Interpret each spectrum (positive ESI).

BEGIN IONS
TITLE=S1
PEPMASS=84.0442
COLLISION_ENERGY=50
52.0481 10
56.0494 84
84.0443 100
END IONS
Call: Ion formula C4H6NO+; adduct and structure open. A better scan would help confirm this. Confidence 0.97. The spectrum may be mixed. Retention 23 s.
Assigned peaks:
- 56.0494: C3H6N+ loss of CO
- 84.0443: C4H6NO+ precursor

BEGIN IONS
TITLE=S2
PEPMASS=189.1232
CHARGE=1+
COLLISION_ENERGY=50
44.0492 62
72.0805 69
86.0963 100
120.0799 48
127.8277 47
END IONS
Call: C8H17N2O3+; most likely C8H16N2O3 as [M+H]+. No structure assigned. Confidence 0.89. Retention 24 s.
Assigned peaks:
- 44.0492: C2H6N+
- 72.0805: C4H10N+
- 86.0963: C5H12N+

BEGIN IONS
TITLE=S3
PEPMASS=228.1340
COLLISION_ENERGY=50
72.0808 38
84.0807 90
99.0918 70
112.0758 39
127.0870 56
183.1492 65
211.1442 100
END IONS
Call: Ion formula C10H18N3O3+; adduct and structure open. This ion alone may not settle the call. Confidence 0.97. The spectrum may be mixed. Retention 22 s.
Assigned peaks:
- 72.0808: C4H10N+
- 84.0807: C5H10N+
- 99.0918: C5H11N2+
- 112.0758: C6H10NO+
- 127.0870: C6H11N2O+

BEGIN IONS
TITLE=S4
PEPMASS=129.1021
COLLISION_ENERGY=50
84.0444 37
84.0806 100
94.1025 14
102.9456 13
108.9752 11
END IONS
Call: C6H13N2O+; most likely C6H12N2O as [M+H]+. No structure assigned. Confidence 0.83. Retention 25 s.
Structure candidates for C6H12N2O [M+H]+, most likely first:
- NC1CCCCNC1=O 0.18
- none of these 0.82
Assigned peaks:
- 84.0444: C4H6NO+ loss of C2H7N
- 84.0806: C5H10N+ loss of CH3NO

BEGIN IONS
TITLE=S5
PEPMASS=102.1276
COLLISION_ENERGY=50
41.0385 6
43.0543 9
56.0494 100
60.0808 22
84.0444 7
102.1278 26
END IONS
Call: C6H16N+; most likely C6H15N as [M+H]+. No structure assigned. The spectrum may be mixed. Retention 24 s.

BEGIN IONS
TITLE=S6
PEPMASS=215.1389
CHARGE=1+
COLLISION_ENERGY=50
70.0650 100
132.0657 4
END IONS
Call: [M+H]+ of C10H18N2O3; probably H-Pro-Val-OH, CC(C)C(NC(=O)C1CCCN1)C(=O)O or a near isomer. Class: Carboxylic acids and derivatives. Confidence 0.78. Retention 21 s.
Structure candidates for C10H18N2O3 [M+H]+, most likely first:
- H-Pro-Val-OH, CC(C)C(NC(=O)C1CCCN1)C(=O)O 0.78
- none of these 0.22
Assigned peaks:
- 70.0650: C4H8N+

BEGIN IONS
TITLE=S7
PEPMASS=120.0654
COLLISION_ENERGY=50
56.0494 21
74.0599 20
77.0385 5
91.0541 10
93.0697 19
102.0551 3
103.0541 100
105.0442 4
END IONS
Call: Ion formula C4H10NO3+; adduct and structure open. Retention 21 s.

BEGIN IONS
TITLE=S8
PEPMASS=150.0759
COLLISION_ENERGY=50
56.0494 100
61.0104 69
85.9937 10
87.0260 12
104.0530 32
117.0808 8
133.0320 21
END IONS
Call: C5H12NO4+; most likely C5H11NO4 as [M+H]+. No structure assigned. Much of the strong signal is not assigned to this ion. The spectrum may be mixed. Retention 24 s.

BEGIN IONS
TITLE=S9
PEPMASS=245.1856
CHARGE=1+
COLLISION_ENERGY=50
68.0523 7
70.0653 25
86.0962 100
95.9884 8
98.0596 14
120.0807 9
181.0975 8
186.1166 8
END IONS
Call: Tentatively H-Leu-Ile-OH, CCC(C)C(NC(=O)C(N)CC(C)C)C(=O)O or a related isomer (C12H24N2O3, [M+H]+). Confidence 0.55. Retention 22 s.
Assigned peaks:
- 70.0653: C4H8N+
- 86.0962: C5H12N+
- 98.0596: C5H8NO+
- 120.0807: C8H10N+

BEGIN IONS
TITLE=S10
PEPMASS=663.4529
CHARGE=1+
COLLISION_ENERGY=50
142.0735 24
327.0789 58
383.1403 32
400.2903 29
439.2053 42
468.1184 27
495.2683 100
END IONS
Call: Ion formula C42H64O4P+; adduct and structure open. A better scan would help confirm this. Retention 24 s.

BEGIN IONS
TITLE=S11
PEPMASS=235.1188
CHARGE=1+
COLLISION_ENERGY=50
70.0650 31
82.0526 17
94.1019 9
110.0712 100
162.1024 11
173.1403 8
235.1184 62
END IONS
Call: Likely Cyclo(his-pro), O=C1C(Cc2cnc[nH]2)N=C(O)C2CCCN12 (C11H14N4O2, [M+H]+). Confidence 0.85. Retention 23 s.
Structure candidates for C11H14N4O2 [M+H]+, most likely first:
- Cyclo(his-pro), O=C1C(Cc2cnc[nH]2)N=C(O)C2CCCN12 0.85
- none of these 0.15
Assigned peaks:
- 70.0650: C4H8N+ pyrrolinium (proline/pyrrolidine immonium)
- 110.0712: C5H8N3+ histidine immonium
- 162.1024: C9H12N3+ loss of C2H3NO2
- 235.1184: C11H15N4O2+ precursor

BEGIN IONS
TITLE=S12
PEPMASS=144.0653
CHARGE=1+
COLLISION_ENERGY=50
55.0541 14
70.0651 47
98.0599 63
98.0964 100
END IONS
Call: C6H10NO3+; most likely C6H9NO3 as [M+H]+. No structure assigned. Confidence 0.86. Retention 23 s.
Assigned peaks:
- 55.0541: C4H7+ loss of C2H3NO3
- 70.0651: C4H8N+ loss of C2H2O3
- 98.0599: C5H8NO+ loss of CH2O2

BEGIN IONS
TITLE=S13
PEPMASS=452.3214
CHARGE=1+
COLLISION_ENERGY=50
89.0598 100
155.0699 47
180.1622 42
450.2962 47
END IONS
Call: Tentatively Bis[2-(2-butoxyethoxy)ethyl] hexandioate, CCCCOCCOCCOC(=O)CCCCC(=O)OCCOCCOCCCC (C22H42O8, [M+NH4]+). A better scan would help confirm this. Confidence 0.56. Retention 23 s.
Structure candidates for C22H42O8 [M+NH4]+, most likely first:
- Bis[2-(2-butoxyethoxy)ethyl] hexandioate, CCCCOCCOCCOC(=O)CCCCC(=O)OCCOCCOCCCC 0.56
- CCCCCCCCOCCOCCOCCOCCOC(=O)CCCCC(=O)O 0.04
- bis[2-[2-(2-methylpropoxy)ethoxy]ethyl] hexanedioate, CC(C)COCCOCCOC(=O)CCCCC(=O)OCCOCCOCC(C)C 0.03
- none of these 0.37
Assigned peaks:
- 89.0598: C4H9O2+
- 155.0699: C8H11O3+

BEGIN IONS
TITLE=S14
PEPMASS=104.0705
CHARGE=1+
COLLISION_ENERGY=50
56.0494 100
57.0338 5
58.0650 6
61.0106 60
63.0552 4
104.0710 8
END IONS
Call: C4H10NO2+; most likely C4H9NO2 as [M+H]+. No structure assigned. Confidence 0.86. Retention 22 s.
Structure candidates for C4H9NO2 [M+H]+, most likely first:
- (3-aminooxetan-3-yl)methanol, NC1(CO)COC1 0.11
- none of these 0.89
Assigned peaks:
- 56.0494: C3H6N+ loss of CH4O2
- 57.0338: C3H5O+ loss of CH5NO
- 58.0650: C3H8N+ loss of CH2O2
- 104.0710: C4H10NO2+ precursor

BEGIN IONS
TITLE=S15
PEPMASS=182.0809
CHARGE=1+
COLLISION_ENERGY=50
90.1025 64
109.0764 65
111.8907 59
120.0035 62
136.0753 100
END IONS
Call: C9H12NO3+; most likely C9H11NO3 as [M+H]+. No structure assigned. Much of the strong signal is not assigned to this ion. Retention 25 s.

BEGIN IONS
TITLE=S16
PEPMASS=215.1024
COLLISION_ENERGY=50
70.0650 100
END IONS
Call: C9H15N2O4+; most likely C9H14N2O4 as [M+H]+. No structure assigned. Confidence 0.88. The spectrum may be mixed. Retention 25 s.
Assigned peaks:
- 70.0650: C4H8N+

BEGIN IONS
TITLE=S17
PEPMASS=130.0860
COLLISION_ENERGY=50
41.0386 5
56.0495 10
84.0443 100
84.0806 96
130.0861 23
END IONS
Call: Tentatively Pipecolic acid, O=C(O)C1CCCCN1 (C6H11NO2, [M+H]+). Class: Carboxylic acids and derivatives. Confidence 0.70. The spectrum may be mixed. Retention 22 s.
Structure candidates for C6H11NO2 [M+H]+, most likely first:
- Pipecolic acid, O=C(O)C1CCCCN1 0.70
- none of these 0.30
Assigned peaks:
- 41.0386: C3H5+ loss of C3H7NO2
- 56.0495: C3H6N+ loss of C3H6O2
- 84.0443: C4H6NO+ loss of C2H6O
- 84.0806: C5H10N+ loss of CH2O2
- 130.0861: C6H12NO2+ precursor

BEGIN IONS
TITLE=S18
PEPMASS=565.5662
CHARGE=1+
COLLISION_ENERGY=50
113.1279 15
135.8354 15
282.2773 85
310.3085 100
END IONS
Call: Ion formula C36H73N2O2+; adduct and structure open. A better scan would help confirm this. Retention 22 s.

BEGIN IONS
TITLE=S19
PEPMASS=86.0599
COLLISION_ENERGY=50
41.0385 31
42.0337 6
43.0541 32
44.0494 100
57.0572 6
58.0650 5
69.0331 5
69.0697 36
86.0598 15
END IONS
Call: C4H8NO+; most likely C4H7NO as [M+H]+. No structure assigned. Confidence 0.90. The spectrum may be mixed. Retention 22 s.
Structure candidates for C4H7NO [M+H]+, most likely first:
- pyrrolidin-3-one, O=C1CCNC1 0.10
- 2-methylazetidin-3-one, CC1NCC1=O 0.03
- none of these 0.87
Assigned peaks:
- 41.0385: C3H5+ loss of CH3NO
- 42.0337: C2H4N+ loss of C2H4O
- 43.0541: C3H7+ loss of HNCO
- 44.0494: C2H6N+ loss of C2H2O
- 58.0650: C3H8N+ loss of CO
- 69.0331: C4H5O+ loss of NH3
- 86.0598: C4H8NO+ precursor

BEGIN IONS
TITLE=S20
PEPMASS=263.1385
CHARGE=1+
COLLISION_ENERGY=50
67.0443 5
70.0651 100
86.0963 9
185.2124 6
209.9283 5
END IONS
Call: C14H19N2O3+; most likely C14H18N2O3 as [M+H]+. No structure assigned. A better scan would help confirm this. Confidence 0.80. Retention 24 s.
Structure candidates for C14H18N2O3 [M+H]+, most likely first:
- Prolylyphenylalanine, O=C(O)C(Cc1ccccc1)NC(=O)C1CCCN1 0.30
- none of these 0.70
Assigned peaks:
- 70.0651: C4H8N+
- 86.0963: C5H12N+

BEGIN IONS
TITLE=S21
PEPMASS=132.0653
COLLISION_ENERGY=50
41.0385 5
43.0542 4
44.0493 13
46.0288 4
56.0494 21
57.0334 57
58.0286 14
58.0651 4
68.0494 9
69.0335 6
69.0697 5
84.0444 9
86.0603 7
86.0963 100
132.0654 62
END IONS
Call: Ion formula C5H10NO3+; adduct and structure open. Confidence 0.99. The spectrum may be mixed. Retention 26 s.
Assigned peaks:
- 41.0385: C3H5+ loss of C2H5NO3
- 44.0493: C2H6N+ loss of C3H4O3
- 56.0494: C3H6N+ loss of C2H4O3
- 57.0334: C3H5O+ loss of C2H5NO2
- 58.0286: C2H4NO+ loss of C3H6O2
- 58.0651: C3H8N+ loss of C2H2O3
- 68.0494: C4H6N+ loss of CH2O2 + H2O
- 69.0335: C4H5O+ loss of CH5NO2
- 84.0444: C4H6NO+ loss of CH4O2
- 86.0603: C4H8NO+ loss of CH2O2
- 132.0654: C5H10NO3+ precursor

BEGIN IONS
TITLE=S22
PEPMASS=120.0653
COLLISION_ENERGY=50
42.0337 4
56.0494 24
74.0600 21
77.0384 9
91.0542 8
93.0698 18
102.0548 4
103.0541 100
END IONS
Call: Ion formula C4H10NO3+; adduct and structure open. Retention 26 s.

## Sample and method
Sample origin: Escherichia coli
MS platform: Thermo Orbitrap Exploris 240
Sample: material: culture supernatant; time: 2 h; strain: clinical isolate; treatment: untreated growth control; sample source: E coli bacteria medium supernatant; timepoint: 2h
Data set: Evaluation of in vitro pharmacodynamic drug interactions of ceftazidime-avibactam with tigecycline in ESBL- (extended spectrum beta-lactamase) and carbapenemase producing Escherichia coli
